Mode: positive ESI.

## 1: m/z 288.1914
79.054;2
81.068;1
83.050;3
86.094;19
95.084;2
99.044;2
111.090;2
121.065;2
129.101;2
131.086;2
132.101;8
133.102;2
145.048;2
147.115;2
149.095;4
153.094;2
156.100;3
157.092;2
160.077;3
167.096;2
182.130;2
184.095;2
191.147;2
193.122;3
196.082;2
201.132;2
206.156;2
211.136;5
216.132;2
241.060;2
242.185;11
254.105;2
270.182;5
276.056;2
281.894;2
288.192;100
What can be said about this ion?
Ion formula probably C13H26N3O4+. A better scan would help confirm this. Observed at 194 s.

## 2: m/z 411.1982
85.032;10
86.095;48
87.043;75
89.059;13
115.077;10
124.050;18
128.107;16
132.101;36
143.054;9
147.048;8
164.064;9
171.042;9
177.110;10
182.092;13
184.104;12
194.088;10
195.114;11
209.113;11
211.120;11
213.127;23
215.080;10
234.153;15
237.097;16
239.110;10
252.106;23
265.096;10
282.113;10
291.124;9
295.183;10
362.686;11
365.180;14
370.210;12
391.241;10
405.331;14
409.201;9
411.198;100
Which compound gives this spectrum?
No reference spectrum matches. Formula candidates: C17H27N6O6+ 0.09. By mass alone: 128.107 C7H14NO+, 124.050 C5H6N3O+, 87.043 C4H7O2+, 86.095 C5H12N+. Commonly read as 86.095 (leucine or isoleucine immonium), though other structures fit. Observed at 181 s.

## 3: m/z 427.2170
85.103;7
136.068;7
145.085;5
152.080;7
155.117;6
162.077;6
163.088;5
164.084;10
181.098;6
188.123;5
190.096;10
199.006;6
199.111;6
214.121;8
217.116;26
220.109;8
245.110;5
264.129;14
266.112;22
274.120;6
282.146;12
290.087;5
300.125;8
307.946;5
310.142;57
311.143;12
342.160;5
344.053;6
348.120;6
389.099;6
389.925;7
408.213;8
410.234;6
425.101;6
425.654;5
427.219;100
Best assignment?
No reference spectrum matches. No formula scored well. By mass alone: 155.117 C8H15N2O+, 145.085 C7H13O3+. Observed at 124 s.

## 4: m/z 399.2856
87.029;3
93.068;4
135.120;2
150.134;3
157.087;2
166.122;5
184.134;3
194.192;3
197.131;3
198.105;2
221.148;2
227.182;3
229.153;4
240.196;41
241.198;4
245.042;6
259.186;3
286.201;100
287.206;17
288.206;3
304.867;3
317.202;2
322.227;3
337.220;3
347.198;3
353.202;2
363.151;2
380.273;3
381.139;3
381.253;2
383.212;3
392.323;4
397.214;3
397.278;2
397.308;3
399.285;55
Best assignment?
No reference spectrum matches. Formula candidates: C21H39N2O5+ 0.17. By mass alone: 166.122 C10H16NO+. Observed at 249 s.

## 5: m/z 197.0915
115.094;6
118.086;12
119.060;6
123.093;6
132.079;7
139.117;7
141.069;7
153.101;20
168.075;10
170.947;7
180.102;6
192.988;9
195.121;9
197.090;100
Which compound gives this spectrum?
Ion formula probably C9H13N2O3+. A better scan would help confirm this. Observed at 132 s.

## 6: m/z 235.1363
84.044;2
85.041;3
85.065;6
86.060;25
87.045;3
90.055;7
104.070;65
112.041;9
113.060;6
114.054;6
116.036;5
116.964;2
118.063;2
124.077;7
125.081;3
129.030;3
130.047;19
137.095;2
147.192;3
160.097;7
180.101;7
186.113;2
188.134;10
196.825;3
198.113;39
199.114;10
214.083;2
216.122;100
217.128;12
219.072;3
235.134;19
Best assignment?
[M+H]+ of C10H19NO5; a weak lead is Hopantenic acid, CC(C)(CO)C(O)C(=O)NCCCC(=O)O or something close to it. The selected precursor is its M+1 isotope peak. Confidence 0.58. Observed at 127 s.

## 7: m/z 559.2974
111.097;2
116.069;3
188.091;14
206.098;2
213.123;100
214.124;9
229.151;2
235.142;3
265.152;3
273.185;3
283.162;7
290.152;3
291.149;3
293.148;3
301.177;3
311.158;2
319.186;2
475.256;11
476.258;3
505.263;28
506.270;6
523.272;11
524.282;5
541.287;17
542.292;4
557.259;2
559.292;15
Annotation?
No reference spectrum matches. No formula scored well. Losses from the precursor: H2O to 541.287, 3 H2O to 505.263. Observed at 130 s.

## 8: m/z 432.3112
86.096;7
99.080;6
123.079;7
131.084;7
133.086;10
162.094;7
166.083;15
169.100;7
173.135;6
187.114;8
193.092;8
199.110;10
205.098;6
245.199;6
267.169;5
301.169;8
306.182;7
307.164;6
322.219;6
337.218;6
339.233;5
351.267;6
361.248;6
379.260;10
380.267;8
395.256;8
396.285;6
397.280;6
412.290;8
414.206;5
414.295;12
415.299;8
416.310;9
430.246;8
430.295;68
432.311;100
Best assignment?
The ion is C26H42NO4+. Observed at 218 s.

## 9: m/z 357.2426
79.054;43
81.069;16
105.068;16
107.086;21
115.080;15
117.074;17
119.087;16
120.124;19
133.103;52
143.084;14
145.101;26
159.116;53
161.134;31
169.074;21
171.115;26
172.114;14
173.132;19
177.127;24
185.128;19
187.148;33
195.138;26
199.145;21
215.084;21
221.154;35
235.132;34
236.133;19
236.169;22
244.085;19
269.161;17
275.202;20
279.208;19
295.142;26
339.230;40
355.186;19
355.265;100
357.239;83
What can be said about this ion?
The ion is C23H33O3+. Observed at 261 s.

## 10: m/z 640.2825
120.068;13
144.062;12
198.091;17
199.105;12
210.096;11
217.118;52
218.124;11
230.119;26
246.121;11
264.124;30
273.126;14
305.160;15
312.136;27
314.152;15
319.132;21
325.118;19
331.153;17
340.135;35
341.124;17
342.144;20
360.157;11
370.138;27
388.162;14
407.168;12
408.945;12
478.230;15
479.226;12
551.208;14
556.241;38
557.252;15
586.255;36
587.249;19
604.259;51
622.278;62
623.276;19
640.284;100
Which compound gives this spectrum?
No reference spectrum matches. No formula scored well. Losses from the precursor: 2 H2O to 604.259, C6H10O5 to 478.230. Observed at 138 s.

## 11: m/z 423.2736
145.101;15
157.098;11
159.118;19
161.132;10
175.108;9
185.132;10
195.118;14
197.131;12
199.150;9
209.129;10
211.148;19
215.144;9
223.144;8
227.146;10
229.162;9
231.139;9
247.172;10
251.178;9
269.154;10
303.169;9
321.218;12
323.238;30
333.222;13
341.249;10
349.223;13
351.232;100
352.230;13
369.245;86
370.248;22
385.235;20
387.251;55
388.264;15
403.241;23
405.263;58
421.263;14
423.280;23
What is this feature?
The ion is C24H39O6+. Another ion of the same compound would help confirm this. Observed at 231 s.

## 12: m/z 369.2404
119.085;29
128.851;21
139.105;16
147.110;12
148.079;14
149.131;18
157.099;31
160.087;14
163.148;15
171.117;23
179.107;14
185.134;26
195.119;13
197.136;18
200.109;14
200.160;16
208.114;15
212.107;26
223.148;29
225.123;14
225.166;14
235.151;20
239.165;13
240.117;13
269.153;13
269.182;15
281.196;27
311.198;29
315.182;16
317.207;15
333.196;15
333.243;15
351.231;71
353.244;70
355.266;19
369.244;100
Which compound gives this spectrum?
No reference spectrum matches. No formula scored well. By mass alone: 163.148 C12H19+, 119.085 C9H11+. Observed at 250 s.

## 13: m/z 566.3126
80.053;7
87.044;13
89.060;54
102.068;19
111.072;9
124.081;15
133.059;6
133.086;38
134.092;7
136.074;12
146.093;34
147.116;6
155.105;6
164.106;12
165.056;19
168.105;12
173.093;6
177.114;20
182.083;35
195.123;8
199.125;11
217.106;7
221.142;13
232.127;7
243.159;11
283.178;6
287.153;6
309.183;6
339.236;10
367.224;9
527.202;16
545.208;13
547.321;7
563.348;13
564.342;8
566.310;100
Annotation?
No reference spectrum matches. No formula scored well. By mass alone: 147.116 C11H15+, 133.086 C6H13O3+, 89.060 C4H9O2+, 87.044 C4H7O2+. Commonly read as 133.086 (polyethylene glycol unit), 89.060 (polyethylene glycol unit), though other structures fit. Observed at 250 s.

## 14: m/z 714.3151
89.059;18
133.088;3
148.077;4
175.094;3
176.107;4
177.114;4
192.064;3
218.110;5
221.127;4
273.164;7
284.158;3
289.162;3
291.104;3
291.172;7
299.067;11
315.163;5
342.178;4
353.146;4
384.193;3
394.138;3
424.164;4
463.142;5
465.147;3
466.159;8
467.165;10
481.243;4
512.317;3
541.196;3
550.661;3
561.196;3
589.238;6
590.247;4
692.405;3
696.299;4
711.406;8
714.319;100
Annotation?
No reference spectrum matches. No formula scored well. By mass alone: 89.059 C4H9O2+. Commonly read as 89.059 (polyethylene glycol unit), though other structures fit. Observed at 237 s.

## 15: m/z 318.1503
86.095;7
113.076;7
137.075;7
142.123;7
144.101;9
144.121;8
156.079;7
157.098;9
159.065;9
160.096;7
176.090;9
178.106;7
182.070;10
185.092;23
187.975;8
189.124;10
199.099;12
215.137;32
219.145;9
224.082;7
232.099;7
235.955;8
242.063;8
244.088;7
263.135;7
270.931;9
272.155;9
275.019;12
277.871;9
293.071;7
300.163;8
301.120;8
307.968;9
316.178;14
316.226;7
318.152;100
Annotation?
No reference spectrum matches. No formula scored well. By mass alone: 160.096 C7H14NO3+, 142.123 C8H16NO+. Observed at 135 s.

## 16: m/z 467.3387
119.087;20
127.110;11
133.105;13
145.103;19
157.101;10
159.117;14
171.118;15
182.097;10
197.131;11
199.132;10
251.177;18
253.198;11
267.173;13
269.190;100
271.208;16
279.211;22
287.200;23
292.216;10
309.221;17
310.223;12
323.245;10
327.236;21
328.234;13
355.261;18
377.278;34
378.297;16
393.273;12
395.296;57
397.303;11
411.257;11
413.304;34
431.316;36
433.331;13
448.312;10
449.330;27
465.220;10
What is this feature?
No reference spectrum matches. No formula scored well. Losses from the precursor: 2 H2O to 431.316. By mass alone: 157.101 C12H13+. Observed at 249 s.

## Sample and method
Species: Homo sapiens
Instrument: maXis impact HD
Preparation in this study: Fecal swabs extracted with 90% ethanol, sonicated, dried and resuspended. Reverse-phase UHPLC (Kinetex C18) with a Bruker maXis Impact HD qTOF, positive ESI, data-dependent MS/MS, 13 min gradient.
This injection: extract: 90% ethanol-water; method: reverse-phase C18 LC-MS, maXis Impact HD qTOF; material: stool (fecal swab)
Data set: American Gut Phase 1 - Metabolomics
MassIVE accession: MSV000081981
